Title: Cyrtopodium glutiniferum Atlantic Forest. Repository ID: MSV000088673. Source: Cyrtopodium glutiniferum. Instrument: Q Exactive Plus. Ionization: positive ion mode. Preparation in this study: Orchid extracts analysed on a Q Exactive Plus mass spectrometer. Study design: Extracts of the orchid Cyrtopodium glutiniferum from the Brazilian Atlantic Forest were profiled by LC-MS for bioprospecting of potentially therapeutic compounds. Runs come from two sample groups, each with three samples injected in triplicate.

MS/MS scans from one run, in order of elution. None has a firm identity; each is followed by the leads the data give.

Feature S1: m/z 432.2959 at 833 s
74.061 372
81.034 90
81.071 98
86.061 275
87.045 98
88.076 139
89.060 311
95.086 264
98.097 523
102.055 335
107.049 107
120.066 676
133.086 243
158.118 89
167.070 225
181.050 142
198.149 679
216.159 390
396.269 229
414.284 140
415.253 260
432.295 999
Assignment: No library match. Ranked ion formulas (unconfirmed): C22H42NO7+ 0.88. If right, neutral C22H41NO7, [M+H]+. Under C22H42NO7+: fragments: 216.159 C11H22NO3+, 198.149 C11H20NO2+, 181.050 C9H9O4+, 167.070 C9H11O3+, 158.118 C8H16NO2+, 133.086 C6H13O3+, 120.066 C4H10NO3+, 107.049 C7H7O+, 102.055 C4H8NO2+, 98.097 C6H12N+, 95.086 C7H11+, 89.060 C4H9O2+, 88.076 C4H10NO+, 87.045 C4H7O2+, 86.061 C4H8NO+, 81.071 C6H9+, 81.034 C5H5O+, 74.061 C3H8NO+.

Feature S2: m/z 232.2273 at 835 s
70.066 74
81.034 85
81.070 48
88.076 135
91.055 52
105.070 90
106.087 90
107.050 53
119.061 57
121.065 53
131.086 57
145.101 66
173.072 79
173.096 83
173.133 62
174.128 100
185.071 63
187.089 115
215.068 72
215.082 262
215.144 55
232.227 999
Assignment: The ion is C13H30NO2+. A better scan would help confirm this.

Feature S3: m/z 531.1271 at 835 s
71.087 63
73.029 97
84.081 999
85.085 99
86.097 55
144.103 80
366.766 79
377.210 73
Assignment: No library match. No formula scored well. Fragments with one fitting formula: 84.081 C5H10N+, 73.029 C3H5O2+.
